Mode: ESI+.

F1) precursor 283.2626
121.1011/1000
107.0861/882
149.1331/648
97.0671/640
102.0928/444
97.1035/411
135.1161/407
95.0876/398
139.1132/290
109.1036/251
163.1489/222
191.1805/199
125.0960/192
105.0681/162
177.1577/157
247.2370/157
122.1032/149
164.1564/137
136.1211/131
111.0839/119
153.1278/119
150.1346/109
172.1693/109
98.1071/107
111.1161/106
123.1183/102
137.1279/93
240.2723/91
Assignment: The ion is C18H35O2+. This scan alone may not settle the call. Much of the strong signal is not assigned to this ion. RT = 7.8 min

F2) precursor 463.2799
463.2806/1000 precursor
355.2238/473 C21H32NaO3+
356.2265/113
131.0481/18
373.2324/12
Assignment: Likely formula C28H40O4 ([M+Na]+, ion C28H40NaO4+). RT = 7.7 min.
Chance of each structure for C28H40O4 [M+Na]+: Jiangxienone, CC(C)C(C)C=CC(C)C1CCC2C(=CC(=O)OC3(C)CCC=CC3=O)C(=O)CCC21C: 48% | something else: 52%

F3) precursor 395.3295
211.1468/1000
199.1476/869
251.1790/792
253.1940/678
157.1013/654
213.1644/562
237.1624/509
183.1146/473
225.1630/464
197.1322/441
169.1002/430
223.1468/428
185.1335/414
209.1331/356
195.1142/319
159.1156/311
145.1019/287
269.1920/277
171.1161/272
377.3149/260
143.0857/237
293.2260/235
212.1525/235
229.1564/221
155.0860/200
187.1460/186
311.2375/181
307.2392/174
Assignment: The ion is C28H43O+. RT = 7.2 min

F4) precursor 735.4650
487.2669/1000 C26H40NaO7+
647.3757/889 C34H56NaO10+
575.3552/638 C31H52NaO8+
463.2639/396
501.2829/364 C27H42NaO7+
648.3771/358
335.2179/352
488.2656/329
263.1250/286 C13H20NaO4+
613.3670/266
407.2414/245
475.2657/234 C25H40NaO7+
447.2350/233 C23H36NaO7+
485.2888/225 C27H42NaO6+
423.2318/212
333.2014/211
557.3414/205
303.1577/202 C16H24NaO4+
207.0984/201 C10H16NaO3+
573.3785/188 C32H54NaO7+
391.2453/182 C21H36NaO5+
576.3537/177 C29H52O11+•
517.3480/172 C29H50NaO6+
389.2262/167
589.3749/161 C32H54NaO8+
223.1307/153 C11H20NaO3+
735.4686/152 precursor
559.2848/152
Assignment: Best ion formula, uncertain: C39H68NaO11+. RT = 7.3 min

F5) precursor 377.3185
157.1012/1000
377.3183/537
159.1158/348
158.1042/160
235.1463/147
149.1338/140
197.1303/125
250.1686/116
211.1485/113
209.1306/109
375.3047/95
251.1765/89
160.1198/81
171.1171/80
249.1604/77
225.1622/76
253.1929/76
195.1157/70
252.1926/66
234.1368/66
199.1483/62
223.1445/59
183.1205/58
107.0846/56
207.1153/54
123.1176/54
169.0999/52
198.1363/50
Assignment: By mass alone: 171.1171 C13H15+, 157.1012 C12H13+, 123.1176 C9H15+. No formula scored well. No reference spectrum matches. RT = 6.9 min

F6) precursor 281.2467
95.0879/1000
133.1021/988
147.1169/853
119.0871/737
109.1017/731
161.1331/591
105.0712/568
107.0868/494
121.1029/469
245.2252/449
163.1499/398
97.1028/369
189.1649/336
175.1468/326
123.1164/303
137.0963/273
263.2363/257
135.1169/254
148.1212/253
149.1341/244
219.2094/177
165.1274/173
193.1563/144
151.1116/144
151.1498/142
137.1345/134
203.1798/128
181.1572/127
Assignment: The ion is C18H33O2+. This ion alone may not settle the call. RT = 7.4 min

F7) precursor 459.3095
149.1329/1000 C11H17+
315.2304/896
191.1056/555
219.2102/359 C16H27+
245.1527/345 C16H21O2+
316.2336/221
135.1174/207 C10H15+
121.1007/205 C9H13+
147.1175/196 C11H15+
173.0952/189
107.0868/185
199.1500/182
150.1362/164
131.0861/153 C10H11+
231.1379/149 C15H19O2+
185.1325/141 C14H17+
123.1170/121 C9H15+
145.1000/119
163.1496/103
157.1008/100 C12H13+
109.1028/99
171.0832/99
161.1334/86 C12H17+
189.0896/82
227.1391/75
175.1071/75
177.0927/75
185.0951/73
Assignment: Likely formula C28H42O5 ([M+H]+, ion C28H43O5+). RT = 7.3 min.
Chance of each structure for C28H42O5 [M+H]+: Chaxine B, CC(C)C(C)C=CC(C)C1CCC2C(=CC(=O)OC3(C)CCC(O)CC3=O)C(=O)CCC21C: 19% | something else: 81%

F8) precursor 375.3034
250.1735/1000 C19H22+•
249.1645/900 C19H21+
375.3070/572 precursor
251.1786/494
195.1166/448 C15H15+
223.1444/386
209.1339/319 C16H17+
157.0982/305
235.1466/286
234.1414/263 C18H18+•
221.1343/239
211.1493/163 C16H19+
155.0827/160
159.1174/158 C12H15+
169.1004/158
210.1282/153
193.0988/152
252.1804/137
194.1152/135
183.1136/129
181.0957/120
236.1539/107
248.1521/101
102.0901/100
208.1277/100
220.1221/92
222.1356/92
171.1148/89
Assignment: Best ion formula, uncertain: C28H39+. RT = 7.3 min

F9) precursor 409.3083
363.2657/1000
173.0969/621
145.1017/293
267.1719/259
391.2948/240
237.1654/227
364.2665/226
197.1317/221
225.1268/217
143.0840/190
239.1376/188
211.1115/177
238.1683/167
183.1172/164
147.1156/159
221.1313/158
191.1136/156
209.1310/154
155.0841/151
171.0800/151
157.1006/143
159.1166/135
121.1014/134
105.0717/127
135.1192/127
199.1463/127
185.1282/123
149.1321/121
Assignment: Best ion formula, uncertain: C28H41O2+. This scan alone may not settle the call. RT = 7.1 min

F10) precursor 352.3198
142.1598/1000 C9H20N+
210.1849/859 C13H24NO+
121.1020/281 C9H13+
109.1025/279
95.0865/255 C7H11+
175.1478/246 C13H19+
211.1891/162
296.3269/161
156.1749/158 C10H22N+
173.1309/156
263.2344/139
135.1146/120
123.1171/119 C9H15+
100.0771/117
147.1179/116 C11H15+
177.1660/112
128.1106/111
205.1946/94 C15H25+
196.1777/90
168.1751/88 C11H22N+
195.1751/84 C13H23O+
123.0812/83 C8H11O+
193.1608/83
197.1691/83
143.1612/82
133.1014/81 C10H13+
97.0691/77
181.1633/75
Assignment: Best ion formula, uncertain: C22H42NO2+. RT = 7.0 min.
Chance of each structure: CC(C)(C)C(=O)CCCCCCCC(=O)N1CCC(C(C)(C)C)CC1 as [M+H]+: 14% | CCOC(=O)CC(C)CCC1(C)C(C)CCC2(C)C(C)=CCCC21 as [M+NH4]+: 6% | CCOC(=O)CC(C)CCC1=C(C)CCC2C(C)(C)CCCC12C as [M+NH4]+: 5% | C=C1CCCC2C1(C)CCC(C)C2(C)CCC(C)CC(=O)OCC as [M+NH4]+: 4% | something else: 71%

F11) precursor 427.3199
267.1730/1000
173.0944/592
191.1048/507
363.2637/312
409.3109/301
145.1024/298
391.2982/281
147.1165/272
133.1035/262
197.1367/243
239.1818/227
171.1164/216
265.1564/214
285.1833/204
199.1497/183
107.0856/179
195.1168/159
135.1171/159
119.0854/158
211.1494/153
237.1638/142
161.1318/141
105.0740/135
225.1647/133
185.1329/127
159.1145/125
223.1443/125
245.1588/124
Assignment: The ion is C28H43O3+. This scan alone may not settle the call. RT = 7.1 min

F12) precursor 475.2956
251.0470/1000 C12H12O4P+
307.1084/887 C16H20O4P+
363.1709/575 C20H28O4P+
252.0473/128
308.1120/126
364.1743/125
419.2326/32
253.0544/27
147.1188/25
309.1089/25
175.0157/21
Assignment: Likely formula C28H43O4P ([M+H]+, ion C28H44O4P+). RT = 7.0 min.
Chance of each structure for C28H43O4P [M+H]+: bis(2,4-ditert-butylphenyl) hydrogen phosphate, CC(C)(C)c1ccc(OP(=O)(O)Oc2ccc(C(C)(C)C)cc2C(C)(C)C)c(C(C)(C)C)c1: 30% | bis(2,6-ditert-butylphenyl) hydrogen phosphate, CC(C)(C)c1cccc(C(C)(C)C)c1OP(=O)(O)Oc1c(C(C)(C)C)cccc1C(C)(C)C: 7% | CC(C)(C)CC(C)(C)c1ccc(OP(=O)(O)Oc2ccc(C(C)(C)CC(C)(C)C)cc2)cc1: 4% | bis(3,5-ditert-butylphenyl) hydrogen phosphate, CC(C)(C)c1cc(OP(=O)(O)Oc2cc(C(C)(C)C)cc(C(C)(C)C)c2)cc(C(C)(C)C)c1: 3% | something else: 56%

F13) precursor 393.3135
209.1327/1000 C16H17+
227.1437/853 C16H19O+
267.1735/749 C19H23O+
223.1491/613 C17H19+
249.1651/485 C19H21+
241.1595/454 C17H21O+
221.1320/435 C17H17+
305.2248/399
197.1322/351 C15H17+
195.1162/351 C15H15+
251.1782/348
235.1467/346
211.1476/334 C16H19+
213.1279/313 C15H17O+
157.1024/301 C12H13+
239.1423/283 C17H19O+
250.1715/261 C19H22+•
215.1427/220 C15H19O+
263.1804/216 C20H23+
375.3080/201
210.1379/193
291.2107/188 C22H27+
237.1643/176 C18H21+
208.1233/153
207.1164/149 C16H15+
234.1392/148
109.1025/145
229.1581/141 C16H21O+
Assignment: Best ion formula, uncertain: C28H41O+. RT = 7.6 min

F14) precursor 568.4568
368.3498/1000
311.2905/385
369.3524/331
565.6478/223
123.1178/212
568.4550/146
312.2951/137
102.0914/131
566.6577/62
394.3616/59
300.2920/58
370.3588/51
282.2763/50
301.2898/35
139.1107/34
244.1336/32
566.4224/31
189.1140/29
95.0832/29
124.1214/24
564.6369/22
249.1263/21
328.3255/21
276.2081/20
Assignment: The ion is C33H62NO6+. This scan alone may not settle the call. RT = 7.3 min

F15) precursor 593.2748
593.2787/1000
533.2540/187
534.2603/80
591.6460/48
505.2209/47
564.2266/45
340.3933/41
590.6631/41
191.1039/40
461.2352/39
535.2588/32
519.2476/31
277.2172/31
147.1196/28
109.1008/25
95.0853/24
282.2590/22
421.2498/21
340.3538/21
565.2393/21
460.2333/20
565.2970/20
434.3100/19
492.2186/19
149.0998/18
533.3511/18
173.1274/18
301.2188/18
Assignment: Precursor loses C2H4O2 to 533.2540, C5H8O4 to 461.2352. By mass alone: 109.1008 C8H13+, 95.0853 C7H11+. No formula scored well. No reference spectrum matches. RT = 7.6 min

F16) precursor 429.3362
191.1068/1000 C12H15O2+
173.0966/811 C12H13O+
241.1968/544 C18H25+
147.1185/465
145.1026/442
159.1176/295 C12H15+
175.1131/274
251.1794/271
185.1315/231
393.3185/218
107.0871/216
269.1898/208 C19H25O+
133.1008/205 C10H13+
239.1831/201
227.1445/190 C16H19O+
183.1167/178 C14H15+
199.1493/169 C15H19+
411.3285/164 C28H43O2+
287.1957/160
171.1176/159 C13H15+
105.0703/154 C8H9+
215.1469/150
149.1326/149 C11H17+
285.1852/146 C19H25O2+
365.2848/144 C26H37O+
201.1642/139 C15H21+
119.0863/135 C9H11+
131.0853/135 C10H11+
Assignment: Likely formula C28H44O3 ([M+H]+, ion C28H45O3+). RT = 7.4 min.
Chance of each structure for C28H44O3 [M+H]+: Ergosterol peroxide, CC(C)C(C)C=CC(C)C1CCC2C1(C)CCC1C23C=CC2(CC(O)CCC12C)OO3: 24% | 3beta,5alpha-dihydroxyergosta-7,22-dien-6-one, CC(C)C(C)C=CC(C)C1CCC2C3=CC(=O)C4(O)CC(O)CCC4(C)C3CCC21C: 22% | Ananstrep C, CC(C)C(C)C=CC(C)C1CCC2C3=C(CCC21C)C1(C)CCC(O)CC12OC2C3O: 7% | something else: 47%

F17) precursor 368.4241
368.4245/1000 precursor
200.2371/128 C13H30N+
256.3027/21
340.3499/17
172.2007/13
341.3634/11
95.0856/11
110.1060/11
137.1335/11
284.3304/11 C19H42N+
145.0660/10
198.2200/10
131.0458/10
279.1606/9
267.2709/9
323.3321/9
201.2458/8
366.3854/8
123.1066/8
183.1213/8
227.2614/8
315.1549/8
203.1198/7
135.0848/7
282.3115/7
Assignment: Best ion formula, uncertain: C25H54N+. Likely class: Organonitrogen compounds. RT = 7.7 min.
Chance of each structure: N-dodecyl-N-methyldodecan-1-amine, CCCCCCCCCCCCN(C)CCCCCCCCCCCC as [M+H]+: 16% | heptyl(trihexyl)azanium, CCCCCCC[N+](CCCCCC)(CCCCCC)CCCCCC as [M]+: 5% | methyltrioctylammonium, CCCCCCCC[N+](C)(CCCCCCCC)CCCCCCCC as [M]+: 4% | something else: 75%

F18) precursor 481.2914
481.2912/1000 precursor
355.2233/586 C21H32NaO3+
356.2280/147
373.2319/22
357.2295/13
Assignment: Likely formula C28H42O5 ([M+Na]+, ion C28H42NaO5+). RT = 7.3 min.
Chance of each structure for C28H42O5 [M+Na]+: Chaxine B, CC(C)C(C)C=CC(C)C1CCC2C(=CC(=O)OC3(C)CCC(O)CC3=O)C(=O)CCC21C: 30% | CC(C)C(C)C=CC(C)C1CCC2C(=CC(=O)OC3CCC(C)(O)C(=O)C3)C(=O)CCC21C: 3% | something else: 67%

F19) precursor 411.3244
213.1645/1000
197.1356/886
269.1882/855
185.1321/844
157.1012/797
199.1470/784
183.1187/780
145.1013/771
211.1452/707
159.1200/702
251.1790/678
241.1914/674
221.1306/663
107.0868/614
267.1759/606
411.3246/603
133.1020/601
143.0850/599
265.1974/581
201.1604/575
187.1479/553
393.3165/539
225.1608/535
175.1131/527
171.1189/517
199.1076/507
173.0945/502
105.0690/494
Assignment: The ion is C28H43O2+. This scan alone may not settle the call. RT = 7.4 min

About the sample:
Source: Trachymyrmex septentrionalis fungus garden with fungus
Acquired on: maXis
Strain: JKS1884
Extract: dichloromethane-methanol 2:1
Material: fungus garden
Method: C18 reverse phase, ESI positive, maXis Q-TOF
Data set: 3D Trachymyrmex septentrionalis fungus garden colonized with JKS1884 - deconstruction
